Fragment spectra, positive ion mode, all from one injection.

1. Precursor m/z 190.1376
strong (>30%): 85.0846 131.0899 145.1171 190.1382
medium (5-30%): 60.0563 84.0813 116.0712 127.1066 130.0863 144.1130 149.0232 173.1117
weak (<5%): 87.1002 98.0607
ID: Ion formula C7H17N4O2+; adduct and structure open. The selected precursor is its M+1 isotope peak. Elutes at 769 s. CE 35.

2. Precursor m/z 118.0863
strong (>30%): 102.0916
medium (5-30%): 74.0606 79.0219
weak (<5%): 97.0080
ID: Ion formula C5H12NO2+; adduct and structure open. Elutes at 811 s. CE 35.

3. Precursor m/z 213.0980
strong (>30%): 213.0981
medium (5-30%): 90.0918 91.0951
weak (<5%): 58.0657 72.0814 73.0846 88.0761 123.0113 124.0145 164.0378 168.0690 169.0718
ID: Ion formula C7H18NO4S+; adduct and structure open. Class: Organic sulfonic acids and derivatives. The selected precursor is its M+1 isotope peak. (p = 0.98). Elutes at 893 s. CE 35.

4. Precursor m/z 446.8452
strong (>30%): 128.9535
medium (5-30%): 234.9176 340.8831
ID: Reads as inorganic or metal-containing ion. (p = 0.80). Elutes at 896 s. CE 35.

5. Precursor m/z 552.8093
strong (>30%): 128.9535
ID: Reads as inorganic or metal-containing ion. (p = 0.65). Elutes at 900 s. CE 35.

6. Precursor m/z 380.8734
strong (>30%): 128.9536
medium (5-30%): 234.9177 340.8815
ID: Reads as inorganic or metal-containing ion. (p = 0.80). Elutes at 906 s. CE 35.

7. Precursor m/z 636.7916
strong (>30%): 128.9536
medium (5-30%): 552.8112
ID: Reads as inorganic or metal-containing ion. (p = 0.65). Elutes at 930 s. CE 35.

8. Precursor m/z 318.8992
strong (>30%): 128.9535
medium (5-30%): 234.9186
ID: Reads as inorganic or metal-containing ion. (p = 0.65). Elutes at 933 s. CE 35.

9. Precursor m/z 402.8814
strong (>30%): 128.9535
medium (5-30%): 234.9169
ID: Reads as inorganic or metal-containing ion. (p = 0.80). Elutes at 936 s. CE 35.

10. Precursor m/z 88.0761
strong (>30%): 88.0762 [precursor]
medium (5-30%): 70.0658 [C4H8N+ loss of H2O]
weak (<5%): 51.9039 79.1116
ID: Ion C4H10NO+, likely [M+H]+ of C4H9NO; structure open. A better scan would help confirm this. (p = 0.90). Elutes at 947 s. CE 35.
Candidates, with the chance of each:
2-(1-Aziridinyl)ethanol, OCCN1CC1 as [M+H]+, p=0.16
Morpholine, C1COCCN1 as [M+H]+, p=0.06
Diethanolamine, OCCNCCO as [M+H-H2O]+, p=0.05
pyrrolidin-3-ol, OC1CCNC1 as [M+H]+, p=0.03
none of these, p=0.70

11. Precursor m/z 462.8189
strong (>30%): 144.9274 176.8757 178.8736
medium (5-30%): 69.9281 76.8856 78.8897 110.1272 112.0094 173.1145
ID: Reads as inorganic or metal-containing ion. (p = 0.65) The spectrum may be mixed. Elutes at 947 s. CE 35.

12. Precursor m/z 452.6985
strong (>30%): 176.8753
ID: Reads as inorganic or metal-containing ion. (p = 0.65). Elutes at 960 s. CE 35.

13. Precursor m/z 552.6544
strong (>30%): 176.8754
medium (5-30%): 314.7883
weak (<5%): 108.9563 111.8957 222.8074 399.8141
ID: Reads as inorganic or metal-containing ion. (p = 0.65). Elutes at 964 s. CE 35.

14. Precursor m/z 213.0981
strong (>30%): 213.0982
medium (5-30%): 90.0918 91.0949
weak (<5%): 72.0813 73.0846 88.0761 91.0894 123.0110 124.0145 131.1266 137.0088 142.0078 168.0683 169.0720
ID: Ion formula C7H18NO4S+; adduct and structure open. The selected precursor is its M+1 isotope peak. Elutes at 981 s. CE 35.

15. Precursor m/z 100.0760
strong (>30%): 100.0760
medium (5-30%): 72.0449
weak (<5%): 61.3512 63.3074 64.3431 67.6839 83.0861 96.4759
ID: Ion formula probably C5H10NO+. A better scan would help confirm this. Elutes at 981 s. CE 35.

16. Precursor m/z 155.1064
strong (>30%): 67.0549 [C5H7+ loss of C4H8O2] 109.1017 [C8H13+ loss of CH2O2]
medium (5-30%): 81.0704 [C6H9+ loss of C3H6O2] 122.8679
ID: Ion C9H15O2+, likely [M+H]+ of C9H14O2; structure open. (p = 0.90). Elutes at 984 s. CE 35.

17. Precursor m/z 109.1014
strong (>30%): 67.0551 [C5H7+ loss of C3H6] 81.0705 [C6H9+ loss of C2H4] 109.1016 [precursor]
medium (5-30%): 76.9505
ID: Ion formula probably C8H13+. (p = 0.76). Elutes at 1033 s. CE 35.

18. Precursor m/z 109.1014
strong (>30%): 67.0549 [C5H7+ loss of C3H6] 81.0704 [C6H9+ loss of C2H4] 109.1015 [precursor]
medium (5-30%): 50.9292
ID: Ion formula C8H13+; adduct and structure open. A better scan would help confirm this. (p = 0.98). Elutes at 1084 s. CE 35.

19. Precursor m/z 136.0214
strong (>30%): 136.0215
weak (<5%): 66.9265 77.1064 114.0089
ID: Ion formula probably C7H6NS+. Elutes at 1139 s. CE 35.

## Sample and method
Organism: Mus musculus
Mass spectrometer: Thermo Q Exactive Orbitrap
Study design: Atlas of fetal mouse metabolism during mid-to-late gestation in normal and diabetic (Akita) pregnancy using 13C-glucose infusion. Fetal tissues were harvested at several embryonic days and infusion time points. This dataset covers placenta samples from wild type and Akita dams.
Method: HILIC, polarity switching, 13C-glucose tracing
Material: placenta
Genotype: wild type
Sample: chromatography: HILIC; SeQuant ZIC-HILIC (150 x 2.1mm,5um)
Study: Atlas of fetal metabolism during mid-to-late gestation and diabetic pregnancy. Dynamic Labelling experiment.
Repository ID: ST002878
